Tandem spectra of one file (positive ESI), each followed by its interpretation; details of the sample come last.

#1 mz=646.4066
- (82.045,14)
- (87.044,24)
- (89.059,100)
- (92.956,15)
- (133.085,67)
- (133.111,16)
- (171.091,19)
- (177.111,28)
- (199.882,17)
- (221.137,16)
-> No formula scored well. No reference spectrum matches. Eluted at 7.4 min. Energy setting: 35.

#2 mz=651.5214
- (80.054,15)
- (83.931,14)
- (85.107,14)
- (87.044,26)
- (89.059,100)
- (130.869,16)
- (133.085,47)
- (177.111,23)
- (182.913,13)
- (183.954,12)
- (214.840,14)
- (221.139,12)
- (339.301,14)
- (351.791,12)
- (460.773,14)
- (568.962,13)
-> No formula scored well. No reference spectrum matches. Eluted at 7.4 min. Energy setting: 35.

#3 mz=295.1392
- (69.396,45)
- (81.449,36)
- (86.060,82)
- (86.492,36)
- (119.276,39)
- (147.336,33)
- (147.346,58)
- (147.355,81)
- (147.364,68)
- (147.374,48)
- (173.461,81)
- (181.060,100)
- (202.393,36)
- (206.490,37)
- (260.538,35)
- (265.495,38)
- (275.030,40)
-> Best ion formula, uncertain: C13H19N4O4+. A better scan would help confirm this. Some main peaks are unassigned, so the spectrum may be mixed. Eluted at 7.7 min. Energy setting: 35.

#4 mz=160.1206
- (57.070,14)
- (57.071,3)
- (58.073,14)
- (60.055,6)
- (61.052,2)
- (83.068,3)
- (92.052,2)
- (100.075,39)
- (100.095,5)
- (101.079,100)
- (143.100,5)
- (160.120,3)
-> No formula scored well. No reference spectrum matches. The spectrum may be mixed. Eluted at 8.0 min. Energy setting: 35.

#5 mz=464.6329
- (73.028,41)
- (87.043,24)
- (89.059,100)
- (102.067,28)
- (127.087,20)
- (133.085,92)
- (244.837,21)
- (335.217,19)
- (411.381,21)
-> No formula scored well. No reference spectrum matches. The spectrum may be mixed. Eluted at 6.4 min. Energy setting: 35.

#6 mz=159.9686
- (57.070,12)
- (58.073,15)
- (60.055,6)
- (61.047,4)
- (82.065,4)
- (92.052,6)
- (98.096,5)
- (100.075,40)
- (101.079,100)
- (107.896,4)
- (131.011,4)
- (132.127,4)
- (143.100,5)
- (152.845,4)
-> No formula scored well. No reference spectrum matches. The spectrum may be mixed. Eluted at 8.0 min. Energy setting: 35.

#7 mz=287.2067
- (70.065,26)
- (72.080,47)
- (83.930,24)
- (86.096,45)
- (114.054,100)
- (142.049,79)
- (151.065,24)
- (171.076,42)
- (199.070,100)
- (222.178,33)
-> No formula scored well. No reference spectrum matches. Eluted at 7.3 min. Energy setting: 35.

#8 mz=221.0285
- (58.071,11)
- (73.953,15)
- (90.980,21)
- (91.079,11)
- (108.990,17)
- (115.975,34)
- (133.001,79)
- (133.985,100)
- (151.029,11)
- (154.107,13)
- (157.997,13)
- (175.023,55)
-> Precursor loses CH2O2 to 175.023. No formula scored well. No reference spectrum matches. Eluted at 7.3 min. Energy setting: 35.

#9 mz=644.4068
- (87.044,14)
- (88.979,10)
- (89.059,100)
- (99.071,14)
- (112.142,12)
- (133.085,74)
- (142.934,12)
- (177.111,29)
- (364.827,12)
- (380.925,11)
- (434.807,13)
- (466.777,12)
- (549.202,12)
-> No formula scored well. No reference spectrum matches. The spectrum may be mixed. Eluted at 6.4 min. Energy setting: 35.

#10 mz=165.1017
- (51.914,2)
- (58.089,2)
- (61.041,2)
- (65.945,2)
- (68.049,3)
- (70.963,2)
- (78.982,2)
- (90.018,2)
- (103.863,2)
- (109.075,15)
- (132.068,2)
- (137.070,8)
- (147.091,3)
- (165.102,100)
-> Precursor loses H2O to 147.091, C2H4 to 137.070. Ion C9H13N2O+, likely [M+H]+ of C9H12N2O; structure open. Confidence 0.72. Eluted at 6.3 min. Energy setting: 35.

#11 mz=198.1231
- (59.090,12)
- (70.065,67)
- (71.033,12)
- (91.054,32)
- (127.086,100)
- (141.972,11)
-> Ion C9H16N3O2+, likely [M+H]+ of C9H15N3O2; structure open. Confidence 0.78. Eluted at 7.6 min. Energy setting: 35.

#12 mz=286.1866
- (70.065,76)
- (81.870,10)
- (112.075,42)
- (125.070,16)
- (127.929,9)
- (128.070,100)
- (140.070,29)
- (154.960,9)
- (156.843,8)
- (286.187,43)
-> No formula scored well. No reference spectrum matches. Eluted at 6.1 min. Energy setting: 35.

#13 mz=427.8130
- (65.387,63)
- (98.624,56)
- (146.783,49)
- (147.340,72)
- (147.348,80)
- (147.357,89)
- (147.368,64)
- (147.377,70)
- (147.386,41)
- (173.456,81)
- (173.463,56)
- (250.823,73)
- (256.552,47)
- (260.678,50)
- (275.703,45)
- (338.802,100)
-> Best ion formula, uncertain: C7H4BrKNO9S2+. Some main peaks are unassigned, so the spectrum may be mixed. Eluted at 7.6 min. Energy setting: 35.

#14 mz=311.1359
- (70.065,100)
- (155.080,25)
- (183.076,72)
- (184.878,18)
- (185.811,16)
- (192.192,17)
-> No formula scored well. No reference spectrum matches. Eluted at 6.5 min. Energy setting: 35.

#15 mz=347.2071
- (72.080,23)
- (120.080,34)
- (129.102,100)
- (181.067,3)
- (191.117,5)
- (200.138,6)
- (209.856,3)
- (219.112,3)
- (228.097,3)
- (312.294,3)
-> Tentative formulas, best first: C18H27N4O3+ 0.77. The first would be C18H26N4O3 as [M+H]+. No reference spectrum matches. Eluted at 6.8 min. Energy setting: 35.

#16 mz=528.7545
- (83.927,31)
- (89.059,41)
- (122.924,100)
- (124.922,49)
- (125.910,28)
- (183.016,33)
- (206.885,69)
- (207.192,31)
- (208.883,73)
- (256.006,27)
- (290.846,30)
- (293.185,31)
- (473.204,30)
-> Likely inorganic or metal-containing ion. A better scan would help confirm this. Confidence 0.78. Eluted at 8.2 min. Energy setting: 35.

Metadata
Sample origin: Homo sapiens
Acquired on: Obitrap ID-X Tribrid
Run details: decomposition stage: Skeletonised; time: 834 days post-mortem; material: tibial bone; clinical group: deceased body donor; method: HILIC, positive ESI, metabolomics
Data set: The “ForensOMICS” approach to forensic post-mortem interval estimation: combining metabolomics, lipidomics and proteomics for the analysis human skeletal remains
